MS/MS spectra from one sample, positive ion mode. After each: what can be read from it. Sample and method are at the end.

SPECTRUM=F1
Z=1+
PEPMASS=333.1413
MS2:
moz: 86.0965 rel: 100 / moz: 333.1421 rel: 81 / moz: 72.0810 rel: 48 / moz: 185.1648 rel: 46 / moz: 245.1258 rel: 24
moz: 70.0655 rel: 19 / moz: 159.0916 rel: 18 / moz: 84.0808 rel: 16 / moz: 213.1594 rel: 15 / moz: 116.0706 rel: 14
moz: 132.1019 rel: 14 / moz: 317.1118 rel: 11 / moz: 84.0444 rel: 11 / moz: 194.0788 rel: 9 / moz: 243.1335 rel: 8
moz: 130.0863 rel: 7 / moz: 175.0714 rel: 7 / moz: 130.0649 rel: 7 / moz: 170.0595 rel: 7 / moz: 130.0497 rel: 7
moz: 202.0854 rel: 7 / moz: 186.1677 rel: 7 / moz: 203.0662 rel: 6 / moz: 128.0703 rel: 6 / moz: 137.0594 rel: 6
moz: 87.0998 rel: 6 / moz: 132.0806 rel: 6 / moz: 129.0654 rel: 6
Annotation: Ion formula probably C15H22N2NaO5+. Another ion of the same compound would help confirm this. (p = 0.73). Observed at 58 s.
Assigned peaks: m/z 70.0655 C4H8N+; m/z 72.0810 C4H10N+; m/z 84.0444 C4H6NO+; m/z 84.0808 C5H10N+; m/z 86.0965 C5H12N+; m/z 116.0706 C5H10NO2+; m/z 128.0703 C6H10NO2+; m/z 129.0654 C5H9N2O2+; m/z 130.0497 C5H8NO3+; m/z 130.0649 C9H8N+; m/z 130.0863 C6H12NO2+; m/z 132.0806 C9H10N+; m/z 132.1019 C6H14NO2+; m/z 137.0594 C8H9O2+ loss of C7H13N2NaO3; m/z 159.0916 C10H11N2+ loss of C5H11NaO5; m/z 170.0595 C11H8NO+ loss of C4H14NNaO4; m/z 175.0714 C6H11N2O4+ loss of C9H11NaO; m/z 194.0788 C8H13NNaO3+ loss of C7H9NO2; m/z 202.0854 C12H12NO2+ loss of C3H10NNaO3; m/z 203.0662 C7H11N2O5+ loss of C8H11Na; m/z 213.1594 C11H21N2O2+ loss of C4HNaO3; m/z 243.1335 C11H19N2O4+ loss of C4H3NaO; m/z 245.1258 C12H18N2NaO2+ loss of C3H4O3; m/z 317.1118 C14H18N2NaO5+ loss of CH4; m/z 333.1421 precursor

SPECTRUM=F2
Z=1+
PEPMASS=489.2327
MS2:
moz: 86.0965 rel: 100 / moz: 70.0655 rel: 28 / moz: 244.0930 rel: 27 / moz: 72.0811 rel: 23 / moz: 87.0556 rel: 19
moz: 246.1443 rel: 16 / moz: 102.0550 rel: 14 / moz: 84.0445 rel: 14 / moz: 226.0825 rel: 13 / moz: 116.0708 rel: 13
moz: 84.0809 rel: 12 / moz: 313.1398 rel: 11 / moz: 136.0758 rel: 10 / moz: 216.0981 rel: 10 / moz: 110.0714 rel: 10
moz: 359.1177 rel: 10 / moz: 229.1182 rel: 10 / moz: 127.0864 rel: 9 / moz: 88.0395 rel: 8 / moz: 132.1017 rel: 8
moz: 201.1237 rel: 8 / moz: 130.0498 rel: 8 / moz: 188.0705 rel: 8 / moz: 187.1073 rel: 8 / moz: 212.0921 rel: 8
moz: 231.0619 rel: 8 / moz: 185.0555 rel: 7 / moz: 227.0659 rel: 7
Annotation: [M+H]+ of C19H32N6O9; a weak lead is CCC(C)C(NC(=O)C(CC(N)=O)NC(=O)C(CCC(=O)O)NC(=O)C(N)CC(N)=O)C(=O)O or something close to it. Class: Polypeptides. (p = 0.51). Observed at 58 s.
Assigned peaks: m/z 70.0655 C4H8N+; m/z 72.0811 C4H10N+; m/z 84.0445 C4H6NO+; m/z 84.0809 C5H10N+; m/z 86.0965 C5H12N+; m/z 87.0556 C3H7N2O+; m/z 88.0395 C3H6NO2+; m/z 102.0550 C4H8NO2+; m/z 110.0714 C5H8N3+; m/z 116.0708 C5H10NO2+; m/z 127.0864 C6H11N2O+; m/z 130.0498 C5H8NO3+; m/z 132.1017 C6H14NO2+; m/z 136.0758 C8H10NO+; m/z 185.0555 C7H9N2O4+; m/z 187.1073 C8H15N2O3+; m/z 188.0705 C11H10NO2+; m/z 201.1237 C9H17N2O3+; m/z 216.0981 C8H14N3O4+; m/z 226.0825 C9H12N3O4+; m/z 227.0659 C9H11N2O5+; m/z 244.0930 C9H14N3O5+; m/z 246.1443 C10H20N3O4+; m/z 313.1398 C14H21N2O6+ loss of C5H12N4O3; m/z 359.1177 C13H19N4O8+ loss of C6H14N2O
Candidates for C19H32N6O9 [M+H]+, with the chance of each: CCC(C)C(NC(=O)C(CC(N)=O)NC(=O)C(CCC(=O)O)NC(=O)C(N)CC(N)=O)C(=O)O: 19%; CC(C)CC(NC(=O)C(CC(N)=O)NC(=O)C(CCC(=O)O)NC(=O)C(N)CC(N)=O)C(=O)O (in silico): 5%; not listed: 76%

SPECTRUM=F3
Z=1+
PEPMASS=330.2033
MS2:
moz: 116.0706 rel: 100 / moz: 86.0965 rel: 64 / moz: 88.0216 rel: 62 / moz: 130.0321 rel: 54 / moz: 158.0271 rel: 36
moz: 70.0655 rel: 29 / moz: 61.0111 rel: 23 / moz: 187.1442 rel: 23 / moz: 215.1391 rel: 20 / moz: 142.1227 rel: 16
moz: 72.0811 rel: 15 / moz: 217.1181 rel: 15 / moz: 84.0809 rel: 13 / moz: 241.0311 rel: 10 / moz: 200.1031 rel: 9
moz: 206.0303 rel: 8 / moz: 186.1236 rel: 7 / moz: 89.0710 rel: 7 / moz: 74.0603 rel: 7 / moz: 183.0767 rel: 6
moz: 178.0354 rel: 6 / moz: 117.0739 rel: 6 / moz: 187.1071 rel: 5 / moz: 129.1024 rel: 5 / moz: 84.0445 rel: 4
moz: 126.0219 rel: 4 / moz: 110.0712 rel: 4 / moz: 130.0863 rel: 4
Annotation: Ion formula probably C15H28N3O5+. This scan alone may not settle the call. (p = 0.68). Observed at 60 s.
Assigned peaks: m/z 70.0655 C4H8N+; m/z 72.0811 C4H10N+; m/z 74.0603 C3H8NO+; m/z 84.0445 C4H6NO+; m/z 84.0809 C5H10N+; m/z 86.0965 C5H12N+; m/z 89.0710 C3H9N2O+; m/z 110.0712 C5H8N3+; m/z 116.0706 C5H10NO2+; m/z 129.1024 C6H13N2O+; m/z 142.1227 C8H16NO+ loss of C7H12N2O4; m/z 183.0767 C8H11N2O3+ loss of C7H17NO2; m/z 186.1236 C8H16N3O2+ loss of C7H12O3; m/z 187.1071 C8H15N2O3+ loss of C7H13NO2; m/z 187.1442 C9H19N2O2+ loss of C6H9NO3; m/z 200.1031 C8H14N3O3+ loss of C7H14O2; m/z 215.1391 C10H19N2O3+ loss of C5H9NO2; m/z 217.1181 C9H17N2O4+ loss of C6H11NO

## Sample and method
Species: Mus musculus
Mass spectrometer: Q Exactive
Preparation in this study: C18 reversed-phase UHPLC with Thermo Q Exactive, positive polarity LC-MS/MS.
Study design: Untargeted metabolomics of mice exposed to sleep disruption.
Strain: C57BL/6N
Method: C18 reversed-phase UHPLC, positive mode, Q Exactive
Treatment: sleep disruption (group not specified)
Data set: ONR MouseStudy
Tags: Sleep disruption
Accession: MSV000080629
